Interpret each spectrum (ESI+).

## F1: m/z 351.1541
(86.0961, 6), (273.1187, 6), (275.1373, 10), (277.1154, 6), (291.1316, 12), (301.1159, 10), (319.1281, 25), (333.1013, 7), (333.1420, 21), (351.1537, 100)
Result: Neutral losses: H2O to 333.1420, CH4O to 319.1281, C2H4O2 to 291.1316. The ion is C17H23N2O6+. This scan alone may not settle the call. RT = 4.3 min

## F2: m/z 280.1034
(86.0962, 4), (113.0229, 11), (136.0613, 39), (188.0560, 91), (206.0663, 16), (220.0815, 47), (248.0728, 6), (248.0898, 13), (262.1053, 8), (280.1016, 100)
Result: Neutral losses: C2H4O2 to 220.0815. Fragments with one fitting formula: 136.0613 C5H6N5+, 113.0229 C5H5O3+. Commonly read as 136.0613 (protonated adenine), though other structures fit. RT = 4.1 min

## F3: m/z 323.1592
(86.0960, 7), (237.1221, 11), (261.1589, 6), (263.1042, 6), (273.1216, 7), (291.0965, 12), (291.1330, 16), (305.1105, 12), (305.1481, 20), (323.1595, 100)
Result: Neutral losses: H2O to 305.1481, CH4O to 291.1330. Tentative composition C16H23N2O5+. RT = 4.2 min

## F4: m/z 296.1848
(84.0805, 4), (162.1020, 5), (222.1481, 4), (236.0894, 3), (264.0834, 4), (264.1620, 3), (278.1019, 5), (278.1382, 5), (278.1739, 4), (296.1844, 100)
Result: Neutral losses: H2O to 278.1739. Tentative composition C16H26NO4+. This scan alone may not settle the call. RT = 4.2 min

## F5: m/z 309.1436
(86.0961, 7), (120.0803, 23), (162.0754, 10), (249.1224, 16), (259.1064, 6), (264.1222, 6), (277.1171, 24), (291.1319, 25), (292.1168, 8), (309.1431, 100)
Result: Neutral losses: NH3 to 292.1168, H2O to 291.1319, CH4O to 277.1171, C2H4O2 to 249.1224. Likely formula C15H20N2O5 ([M+H]+, ion C15H21N2O5+). RT = 4.2 min

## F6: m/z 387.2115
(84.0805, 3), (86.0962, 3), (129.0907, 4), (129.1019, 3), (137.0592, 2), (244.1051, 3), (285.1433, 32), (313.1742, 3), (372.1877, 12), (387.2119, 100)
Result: Fragments with one fitting formula: 129.1019 C6H13N2O+, 129.0907 C7H13O2+, 86.0962 C5H12N+, 84.0805 C5H10N+. Tentative formulas, best first: C18H31N2O7+, score 0.37. RT = 4.4 min

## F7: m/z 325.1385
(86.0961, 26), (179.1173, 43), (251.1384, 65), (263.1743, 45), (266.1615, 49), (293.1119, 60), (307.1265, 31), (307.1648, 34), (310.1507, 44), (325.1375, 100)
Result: Neutral losses: H2O to 307.1265, CH4O to 293.1119, C2H2O3 to 251.1384. Likely formula C15H20N2O6 ([M+H]+, ion C15H21N2O6+). Likely class: Carboxylic acids and derivatives. This scan alone may not settle the call. RT = 4.2 min.
Possible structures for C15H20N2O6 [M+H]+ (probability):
COC(=O)C(Cc1ccc(O)cc1)NC(=O)C(N)CCC(=O)O (in silico) 0.11
other 0.89

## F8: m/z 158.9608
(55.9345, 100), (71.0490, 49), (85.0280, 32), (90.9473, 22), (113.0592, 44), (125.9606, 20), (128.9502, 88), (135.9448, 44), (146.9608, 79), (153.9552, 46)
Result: Reads as inorganic or metal-containing ion. RT = 4.3 min

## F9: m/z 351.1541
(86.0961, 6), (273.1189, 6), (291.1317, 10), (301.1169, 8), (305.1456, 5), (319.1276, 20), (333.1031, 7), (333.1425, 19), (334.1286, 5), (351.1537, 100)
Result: Neutral losses: H2O to 333.1425, CH4O to 319.1276, C2H4O2 to 291.1317. The ion is C17H23N2O6+. This scan alone may not settle the call. RT = 4.2 min

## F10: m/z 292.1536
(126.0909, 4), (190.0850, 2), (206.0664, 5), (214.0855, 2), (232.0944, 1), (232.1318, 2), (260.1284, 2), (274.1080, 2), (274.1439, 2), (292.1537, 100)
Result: Neutral losses: H2O to 274.1439, CH4O to 260.1284, C2H4O2 to 232.1318. Tentative composition C16H22NO4+. RT = 4.2 min

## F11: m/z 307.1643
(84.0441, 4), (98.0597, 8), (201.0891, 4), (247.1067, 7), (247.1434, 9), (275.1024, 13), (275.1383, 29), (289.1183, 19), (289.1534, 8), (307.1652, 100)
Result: Neutral losses: H2O to 289.1534, CH4O to 275.1383, C2H4O2 to 247.1434. Tentative composition C16H23N2O4+. RT = 4.3 min

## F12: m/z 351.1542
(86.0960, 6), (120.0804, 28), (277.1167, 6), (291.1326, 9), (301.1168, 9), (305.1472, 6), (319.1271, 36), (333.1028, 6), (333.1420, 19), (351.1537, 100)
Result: Reads as metal adduct ion. RT = 4.1 min

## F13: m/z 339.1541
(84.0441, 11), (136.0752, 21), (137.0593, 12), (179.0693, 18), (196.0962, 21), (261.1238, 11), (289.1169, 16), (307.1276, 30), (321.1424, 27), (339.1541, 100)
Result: Neutral losses: H2O to 321.1424, CH4O to 307.1276, C8H13NO5 to 136.0752. Likely formula C16H22N2O6 ([M+H]+, ion C16H23N2O6+). RT = 4.2 min

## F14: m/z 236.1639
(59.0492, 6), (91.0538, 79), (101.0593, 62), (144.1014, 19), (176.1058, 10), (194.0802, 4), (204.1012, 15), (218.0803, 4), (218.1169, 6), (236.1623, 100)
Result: Fragments with one fitting formula: 144.1014 C7H14NO2+, 101.0593 C5H9O2+, 91.0538 C7H7+, 59.0492 C3H7O+. Commonly read as 91.0538 (benzyl or tropylium), though other structures fit. Tentative formulas, best first: C14H22NO2+, score 0.91. Top candidate: [M+H]+ of C14H21NO2. RT = 4.3 min

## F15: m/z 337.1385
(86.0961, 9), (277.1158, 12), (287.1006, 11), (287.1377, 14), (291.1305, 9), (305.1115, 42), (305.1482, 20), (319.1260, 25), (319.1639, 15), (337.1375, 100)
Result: Neutral losses: CH4O to 305.1115. Tentative composition C16H21N2O6+. RT = 4.1 min

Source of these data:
Source given for the study: environmental samples
Material: algae extract 45% in marine DOM
Method: laboratory 16
Extract: PPL solid-phase extraction
Study: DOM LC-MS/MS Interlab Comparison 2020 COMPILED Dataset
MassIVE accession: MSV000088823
